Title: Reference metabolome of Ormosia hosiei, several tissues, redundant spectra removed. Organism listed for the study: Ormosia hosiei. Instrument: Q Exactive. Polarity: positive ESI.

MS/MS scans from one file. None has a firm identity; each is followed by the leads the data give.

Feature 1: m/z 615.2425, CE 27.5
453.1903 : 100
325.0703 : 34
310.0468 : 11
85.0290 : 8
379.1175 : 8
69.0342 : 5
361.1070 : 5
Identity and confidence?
Ion C32H39O12+, likely [M+H]+ of C32H38O12; structure open.
Possible structures for C32H38O12 [M+H]+ (probability): CCCCCCCCCc1cc2c(-c3oc4cc(O)cc(O)c4c(=O)c3OC3OC(CO)C(O)C(O)C3O)ccc(O)c2o1, p=31% | none of these, p=69%
Peaks: 69.0342 C4H5O+ | 85.0290 C4H5O2+ | 310.0468 C17H10O6+• | 325.0703 C18H13O6+ | 361.1070 C22H17O5+ | 379.1175 C22H19O6+ | 453.1903 C26H29O7+

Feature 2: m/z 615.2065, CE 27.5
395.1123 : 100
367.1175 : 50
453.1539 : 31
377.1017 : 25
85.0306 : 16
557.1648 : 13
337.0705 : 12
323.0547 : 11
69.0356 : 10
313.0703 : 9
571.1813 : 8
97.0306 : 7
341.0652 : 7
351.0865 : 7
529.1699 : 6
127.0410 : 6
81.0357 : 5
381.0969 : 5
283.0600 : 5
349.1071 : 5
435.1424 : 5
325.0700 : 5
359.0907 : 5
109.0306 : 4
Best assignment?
Ion C31H35O13+, likely [M+H]+ of C31H34O13; structure open.
Peaks: 283.0600 C16H11O5+ | 313.0703 C17H13O6+ | 323.0547 C18H11O6+ | 325.0700 C18H13O6+ | 337.0705 C19H13O6+ | 341.0652 C18H13O7+ | 349.1071 C21H17O5+ | 351.0865 C20H15O6+ | 359.0907 C22H15O5+ | 367.1175 C21H19O6+ | 377.1017 C22H17O6+ | 381.0969 C21H17O7+ | 395.1123 C22H19O7+ | 453.1539 C25H25O8+ | 529.1699 C27H29O11+ | 557.1648 C28H29O12+ | 571.1813 C29H31O12+

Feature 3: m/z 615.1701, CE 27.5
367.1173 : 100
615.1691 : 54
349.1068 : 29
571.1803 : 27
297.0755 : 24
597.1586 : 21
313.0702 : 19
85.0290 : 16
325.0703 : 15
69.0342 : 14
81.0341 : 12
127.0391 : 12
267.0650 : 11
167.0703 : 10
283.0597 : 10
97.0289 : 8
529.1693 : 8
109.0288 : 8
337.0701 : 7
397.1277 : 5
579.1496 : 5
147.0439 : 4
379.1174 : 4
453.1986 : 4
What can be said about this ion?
Ion C30H31O14+, likely [M+H]+ of C30H30O14; structure open.
Peaks: 69.0342 C4H5O+ | 81.0341 C5H5O+ | 85.0290 C4H5O2+ | 97.0289 C5H5O2+ | 109.0288 C6H5O2+ | 127.0391 C6H7O3+ | 147.0439 C9H7O2+ | 167.0703 C9H11O3+ | 267.0650 C16H11O4+ | 283.0597 C16H11O5+ | 297.0755 C17H13O5+ | 313.0702 C17H13O6+ | 325.0703 C18H13O6+ | 337.0701 C19H13O6+ | 349.1068 C21H17O5+ | 367.1173 C21H19O6+ | 379.1174 C22H19O6+ | 397.1277 C22H21O7+ | 529.1693 C27H29O11+ | 571.1803 C29H31O12+ | 579.1496 C30H27O12+ | 597.1586 C30H29O13+ | 615.1691 precursor

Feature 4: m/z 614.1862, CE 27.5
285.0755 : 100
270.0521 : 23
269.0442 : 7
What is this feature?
Candidate ion formulas, none certain: C30H32NO13+ (100% of fragment height). Under C30H32NO13+: fragments: 285.0755 C16H13O5+, 269.0442 C15H9O5+.

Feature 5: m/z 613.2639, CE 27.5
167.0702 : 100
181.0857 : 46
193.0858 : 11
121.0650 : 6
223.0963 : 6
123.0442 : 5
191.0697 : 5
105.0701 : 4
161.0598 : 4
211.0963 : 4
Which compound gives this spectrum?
Tentative composition C33H41O11+.
Peaks: 105.0701 C8H9+ | 121.0650 C8H9O+ | 123.0442 C7H7O2+ | 161.0598 C10H9O2+ | 167.0702 C9H11O3+ | 181.0857 C10H13O3+ | 191.0697 C11H11O3+ | 193.0858 C11H13O3+ | 211.0963 C11H15O4+ | 223.0963 C12H15O4+

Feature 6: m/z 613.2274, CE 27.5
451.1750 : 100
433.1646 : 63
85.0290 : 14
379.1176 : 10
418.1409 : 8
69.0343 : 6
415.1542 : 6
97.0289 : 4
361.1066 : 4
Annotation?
Tentative composition C32H37O12+.
Peaks: 69.0343 C4H5O+ | 85.0290 C4H5O2+ | 97.0289 C5H5O2+ | 361.1066 C22H17O5+ | 379.1176 C22H19O6+ | 415.1542 C26H23O5+ | 433.1646 C26H25O6+ | 451.1750 C26H27O7+

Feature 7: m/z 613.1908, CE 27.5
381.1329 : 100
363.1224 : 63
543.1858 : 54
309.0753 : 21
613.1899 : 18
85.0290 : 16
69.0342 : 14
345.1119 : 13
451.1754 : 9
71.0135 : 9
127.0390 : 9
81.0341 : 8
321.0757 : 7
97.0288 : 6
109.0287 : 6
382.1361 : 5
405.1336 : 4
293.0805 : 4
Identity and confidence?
Tentative composition C31H33O13+.
Peaks: 69.0342 C4H5O+ | 71.0135 C3H3O2+ | 81.0341 C5H5O+ | 85.0290 C4H5O2+ | 97.0288 C5H5O2+ | 109.0287 C6H5O2+ | 127.0390 C6H7O3+ | 293.0805 C18H13O4+ | 309.0753 C18H13O5+ | 321.0757 C19H13O5+ | 345.1119 C22H17O4+ | 363.1224 C22H19O5+ | 381.1329 C22H21O6+ | 405.1336 C24H21O6+ | 451.1754 C26H27O7+ | 543.1858 C28H31O11+ | 613.1899 precursor

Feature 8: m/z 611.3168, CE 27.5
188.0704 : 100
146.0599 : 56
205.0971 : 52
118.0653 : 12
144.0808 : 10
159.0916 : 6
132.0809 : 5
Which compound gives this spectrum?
Candidate ion formulas, none certain: C30H47N2O11+ (95% of fragment height). By mass alone: 159.0916 C10H11N2+, 144.0808 C10H10N+, 118.0653 C8H8N+.

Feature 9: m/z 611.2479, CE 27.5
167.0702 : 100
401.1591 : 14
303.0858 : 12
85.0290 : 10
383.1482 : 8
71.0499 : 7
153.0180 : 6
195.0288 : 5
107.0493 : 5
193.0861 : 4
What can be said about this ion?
Tentative composition C33H39O11+.
Peaks: 71.0499 C4H7O+ | 85.0290 C4H5O2+ | 107.0493 C7H7O+ | 153.0180 C7H5O4+ | 167.0702 C9H11O3+ | 193.0861 C11H13O3+ | 195.0288 C9H7O5+ | 303.0858 C16H15O6+ | 383.1482 C22H23O6+ | 401.1591 C22H25O7+

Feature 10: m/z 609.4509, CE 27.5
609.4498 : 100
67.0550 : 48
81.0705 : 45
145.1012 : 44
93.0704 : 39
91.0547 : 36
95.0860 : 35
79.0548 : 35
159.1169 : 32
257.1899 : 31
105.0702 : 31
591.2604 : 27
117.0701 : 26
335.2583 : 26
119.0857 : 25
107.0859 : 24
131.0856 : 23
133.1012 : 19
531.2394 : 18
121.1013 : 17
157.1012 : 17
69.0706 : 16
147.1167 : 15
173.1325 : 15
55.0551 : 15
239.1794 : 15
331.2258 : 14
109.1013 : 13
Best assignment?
Tentative composition C39H61O5+.
Peaks: 55.0551 C4H7+ | 67.0550 C5H7+ | 69.0706 C5H9+ | 79.0548 C6H7+ | 81.0705 C6H9+ | 91.0547 C7H7+ | 93.0704 C7H9+ | 95.0860 C7H11+ | 105.0702 C8H9+ | 107.0859 C8H11+ | 109.1013 C8H13+ | 117.0701 C9H9+ | 119.0857 C9H11+ | 121.1013 C9H13+ | 131.0856 C10H11+ | 133.1012 C10H13+ | 145.1012 C11H13+ | 147.1167 C11H15+ | 157.1012 C12H13+ | 159.1169 C12H15+ | 173.1325 C13H17+ | 239.1794 C18H23+ | 257.1899 C18H25O+ | 331.2258 C21H31O3+ | 335.2583 C21H35O3+ | 609.4498 precursor

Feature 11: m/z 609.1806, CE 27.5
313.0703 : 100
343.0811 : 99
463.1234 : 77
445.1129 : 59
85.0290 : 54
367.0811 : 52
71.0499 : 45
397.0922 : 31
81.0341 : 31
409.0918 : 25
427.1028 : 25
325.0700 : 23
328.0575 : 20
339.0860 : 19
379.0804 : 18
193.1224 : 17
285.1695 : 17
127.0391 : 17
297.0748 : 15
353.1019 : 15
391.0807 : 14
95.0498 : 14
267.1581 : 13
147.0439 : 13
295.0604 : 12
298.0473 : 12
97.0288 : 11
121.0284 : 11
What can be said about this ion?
Tentatively COc1cc(-c2cc(=O)c3c(O)c(C4OC(CO)C(O)C(O)C4OC4OC(C)C(O)C(O)C4O)c(O)cc3o2)ccc1O or a related isomer (C28H32O15, [M+H]+). Class: Flavonoids.
Possible structures for C28H32O15 [M+H]+ (probability): COc1cc(-c2cc(=O)c3c(O)c(C4OC(CO)C(O)C(O)C4OC4OC(C)C(O)C(O)C4O)c(O)cc3o2)ccc1O, p=8% | COc1ccc(-c2cc(=O)c3c(O)c(C4OC(CO)C(O)C(O)C4OC4OC(C)C(O)C(O)C4O)c(O)cc3o2)cc1O (in silico), p=5% | COc1cc2oc(-c3ccc(O)c(O)c3)cc(=O)c2c(O)c1C1OC(CO)C(O)C(O)C1OC1OC(C)C(O)C(O)C1O, p=3% | none of these, p=84%
Peaks: 71.0499 C4H7O+ | 81.0341 C5H5O+ | 85.0290 C4H5O2+ | 95.0498 C6H7O+ | 97.0288 C5H5O2+ | 121.0284 C7H5O2+ | 127.0391 C6H7O3+ | 147.0439 C9H7O2+ | 193.1224 C12H17O2+ | 285.1695 C15H25O5+ | 295.0604 C17H11O5+ | 298.0473 C16H10O6+• | 313.0703 C17H13O6+ | 325.0700 C18H13O6+ | 328.0575 C17H12O7+• | 339.0860 C19H15O6+ | 343.0811 C18H15O7+ | 353.1019 C20H17O6+ | 367.0811 C20H15O7+ | 397.0922 C21H17O8+ | 427.1028 C22H19O9+ | 445.1129 C22H21O10+ | 463.1234 C22H23O11+

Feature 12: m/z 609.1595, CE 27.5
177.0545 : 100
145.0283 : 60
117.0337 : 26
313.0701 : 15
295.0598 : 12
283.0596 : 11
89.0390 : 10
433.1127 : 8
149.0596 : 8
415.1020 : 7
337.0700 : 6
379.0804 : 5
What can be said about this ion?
Tentatively COc1cc(C=CC(=O)OC2C(c3c(O)cc(O)c4c(=O)cc(-c5ccc(O)cc5)oc34)OC(CO)C(O)C2O)ccc1O or a related isomer (C31H28O13, [M+H]+).
Peaks: 89.0390 C7H5+ | 117.0337 C8H5O+ | 145.0283 C9H5O2+ | 149.0596 C9H9O2+ | 177.0545 C10H9O3+ | 283.0596 C16H11O5+ | 295.0598 C17H11O5+ | 313.0701 C17H13O6+ | 337.0700 C19H13O6+ | 379.0804 C21H15O7+ | 415.1020 C21H19O9+ | 433.1127 C21H21O10+

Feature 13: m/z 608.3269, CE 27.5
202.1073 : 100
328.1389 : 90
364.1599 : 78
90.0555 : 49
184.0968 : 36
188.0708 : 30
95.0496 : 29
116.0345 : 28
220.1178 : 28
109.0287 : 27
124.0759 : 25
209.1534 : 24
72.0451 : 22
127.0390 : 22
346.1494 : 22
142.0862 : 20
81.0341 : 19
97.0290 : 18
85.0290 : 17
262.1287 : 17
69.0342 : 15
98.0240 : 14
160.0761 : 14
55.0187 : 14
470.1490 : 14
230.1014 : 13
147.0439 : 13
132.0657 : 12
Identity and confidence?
Tentative composition C28H50NO13+.
Peaks: 55.0187 C3H3O+ | 69.0342 C4H5O+ | 72.0451 C3H6NO+ | 81.0341 C5H5O+ | 85.0290 C4H5O2+ | 90.0555 C3H8NO2+ | 95.0496 C6H7O+ | 97.0290 C5H5O2+ | 98.0240 C4H4NO2+ | 109.0287 C6H5O2+ | 116.0345 C4H6NO3+ | 124.0759 C7H10NO+ | 127.0390 C6H7O3+ | 132.0657 C5H10NO3+ | 142.0862 C7H12NO2+ | 147.0439 C9H7O2+ | 160.0761 C10H10NO+ | 184.0968 C9H14NO3+ | 188.0708 C11H10NO2+ | 202.1073 C9H16NO4+ | 209.1534 C13H21O2+ | 220.1178 C9H18NO5+ | 262.1287 C11H20NO6+ | 328.1389 C15H22NO7+ | 346.1494 C15H24NO8+ | 364.1599 C15H26NO9+

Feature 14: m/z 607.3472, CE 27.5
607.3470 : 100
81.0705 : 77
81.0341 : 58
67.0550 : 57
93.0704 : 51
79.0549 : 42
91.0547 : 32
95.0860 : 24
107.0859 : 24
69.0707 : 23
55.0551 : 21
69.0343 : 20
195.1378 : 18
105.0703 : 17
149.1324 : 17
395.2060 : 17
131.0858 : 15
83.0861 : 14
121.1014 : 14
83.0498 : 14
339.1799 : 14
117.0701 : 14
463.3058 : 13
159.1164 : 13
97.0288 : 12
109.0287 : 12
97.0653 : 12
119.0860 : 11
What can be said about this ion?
Tentative composition C33H51O10+.
Peaks: 55.0551 C4H7+ | 67.0550 C5H7+ | 69.0343 C4H5O+ | 69.0707 C5H9+ | 79.0549 C6H7+ | 81.0341 C5H5O+ | 81.0705 C6H9+ | 83.0498 C5H7O+ | 83.0861 C6H11+ | 91.0547 C7H7+ | 93.0704 C7H9+ | 95.0860 C7H11+ | 97.0288 C5H5O2+ | 97.0653 C6H9O+ | 105.0703 C8H9+ | 107.0859 C8H11+ | 109.0287 C6H5O2+ | 117.0701 C9H9+ | 119.0860 C9H11+ | 121.1014 C9H13+ | 131.0858 C10H11+ | 149.1324 C11H17+ | 159.1164 C12H15+ | 195.1378 C12H19O2+ | 339.1799 C18H27O6+ | 395.2060 C21H31O7+ | 463.3058 C27H43O6+ | 607.3470 precursor

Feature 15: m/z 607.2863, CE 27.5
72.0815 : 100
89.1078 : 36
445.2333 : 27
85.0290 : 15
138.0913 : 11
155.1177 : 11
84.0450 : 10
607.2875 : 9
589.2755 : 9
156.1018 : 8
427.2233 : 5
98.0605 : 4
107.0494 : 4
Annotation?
Candidate ion formulas, none certain: C30H43N2O11+ (100% of fragment height). The first would be C30H42N2O11 as [M+H]+. Under C30H43N2O11+: peaks explained: 589.2755 C30H41N2O10+, 445.2333 C24H33N2O6+, 427.2233 C24H31N2O5+, 156.1018 C8H14NO2+, 155.1177 C8H15N2O+, 138.0913 C8H12NO+, 107.0494 C7H7O+, 98.0605 C5H8NO+, 89.1078 C4H13N2+, 85.0290 C4H5O2+, 84.0450 C4H6NO+, 72.0815 C4H10N+. Losses from the precursor: C6H10O5 to 445.2333.

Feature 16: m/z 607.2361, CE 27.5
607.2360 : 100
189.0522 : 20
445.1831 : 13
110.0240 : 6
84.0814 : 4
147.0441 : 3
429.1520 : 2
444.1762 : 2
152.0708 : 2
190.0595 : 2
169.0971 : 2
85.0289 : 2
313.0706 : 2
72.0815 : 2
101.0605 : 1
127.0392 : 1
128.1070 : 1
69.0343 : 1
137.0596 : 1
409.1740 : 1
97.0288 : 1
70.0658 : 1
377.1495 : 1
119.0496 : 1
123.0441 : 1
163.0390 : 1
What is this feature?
Losses from the precursor: C6H10O5 to 445.1831. By mass alone: 169.0971 C8H13N2O2+, 152.0708 C8H10NO2+, 128.1070 C7H14NO+, 127.0392 C6H7O3+, 110.0240 C5H4NO2+, 97.0288 C5H5O2+, 85.0289 C4H5O2+, 84.0814 C5H10N+, 72.0815 C4H10N+.

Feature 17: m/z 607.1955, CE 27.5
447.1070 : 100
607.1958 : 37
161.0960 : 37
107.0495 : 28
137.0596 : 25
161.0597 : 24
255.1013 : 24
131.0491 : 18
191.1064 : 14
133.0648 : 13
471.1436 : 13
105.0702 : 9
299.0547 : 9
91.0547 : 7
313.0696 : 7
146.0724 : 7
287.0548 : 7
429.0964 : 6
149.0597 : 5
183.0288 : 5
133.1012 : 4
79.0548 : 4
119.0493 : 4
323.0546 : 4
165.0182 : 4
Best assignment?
Candidate ion formulas, none certain: C36H31O9+ (97% of fragment height). The first would be C36H30O9 as [M+H]+. Under C36H31O9+: fragment formulas: 471.1436 C28H23O7+, 447.1070 C25H19O8+, 429.0964 C25H17O7+, 323.0546 C18H11O6+, 299.0547 C16H11O6+, 287.0548 C15H11O6+, 255.1013 C16H15O3+, 191.1064 C12H15O2+, 183.0288 C8H7O5+, 165.0182 C8H5O4+, 161.0960 C11H13O+, 161.0597 C10H9O2+, 149.0597 C9H9O2+, 137.0596 C8H9O2+, 133.1012 C10H13+, 133.0648 C9H9O+, 131.0491 C9H7O+, 119.0493 C8H7O+, 107.0495 C7H7O+, 105.0702 C8H9+, 91.0547 C7H7+, 79.0548 C6H7+.

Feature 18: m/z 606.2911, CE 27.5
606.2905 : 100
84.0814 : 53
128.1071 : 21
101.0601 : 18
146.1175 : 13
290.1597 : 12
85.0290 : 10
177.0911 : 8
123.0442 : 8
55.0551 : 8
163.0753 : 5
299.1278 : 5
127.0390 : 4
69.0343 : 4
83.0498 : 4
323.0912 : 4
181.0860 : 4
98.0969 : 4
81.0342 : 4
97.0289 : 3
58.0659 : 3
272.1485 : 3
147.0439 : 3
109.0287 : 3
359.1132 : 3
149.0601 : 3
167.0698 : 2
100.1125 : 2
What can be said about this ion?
Candidate ion formulas, none certain: C31H44NO11+ (92% of fragment height). Under C31H44NO11+: peaks explained: 359.1132 C19H19O7+, 323.0912 C19H15O5+, 299.1278 C18H19O4+, 290.1597 C13H24NO6+, 272.1485 C13H22NO5+, 181.0860 C10H13O3+, 177.0911 C11H13O2+, 167.0698 C9H11O3+, 163.0753 C10H11O2+, 149.0601 C9H9O2+, 147.0439 C9H7O2+, 127.0390 C6H7O3+, 123.0442 C7H7O2+, 109.0287 C6H5O2+, 101.0601 C5H9O2+, 97.0289 C5H5O2+, 85.0290 C4H5O2+, 83.0498 C5H7O+, 81.0342 C5H5O+, 69.0343 C4H5O+, 55.0551 C4H7+.

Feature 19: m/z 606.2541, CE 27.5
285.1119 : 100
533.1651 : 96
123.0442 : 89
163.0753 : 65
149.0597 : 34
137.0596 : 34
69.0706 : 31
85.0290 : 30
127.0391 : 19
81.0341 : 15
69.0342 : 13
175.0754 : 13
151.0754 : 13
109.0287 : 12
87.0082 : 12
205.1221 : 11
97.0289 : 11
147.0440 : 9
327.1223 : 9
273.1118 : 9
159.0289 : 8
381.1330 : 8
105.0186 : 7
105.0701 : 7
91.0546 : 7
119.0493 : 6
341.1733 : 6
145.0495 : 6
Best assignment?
Ion C30H40NO12+, likely [M+NH4]+ of C30H36O12; structure open.
Peaks: 69.0342 C4H5O+ | 69.0706 C5H9+ | 81.0341 C5H5O+ | 85.0290 C4H5O2+ | 87.0082 C3H3O3+ | 91.0546 C7H7+ | 97.0289 C5H5O2+ | 105.0186 C3H5O4+ | 105.0701 C8H9+ | 109.0287 C6H5O2+ | 119.0493 C8H7O+ | 123.0442 C7H7O2+ | 127.0391 C6H7O3+ | 137.0596 C8H9O2+ | 145.0495 C6H9O4+ | 147.0440 C9H7O2+ | 149.0597 C9H9O2+ | 151.0754 C9H11O2+ | 159.0289 C6H7O5+ | 163.0753 C10H11O2+ | 175.0754 C11H11O2+ | 205.1221 C13H17O2+ | 273.1118 C16H17O4+ | 285.1119 C17H17O4+ | 327.1223 C19H19O5+ | 381.1330 C22H21O6+ | 533.1651 C26H29O12+
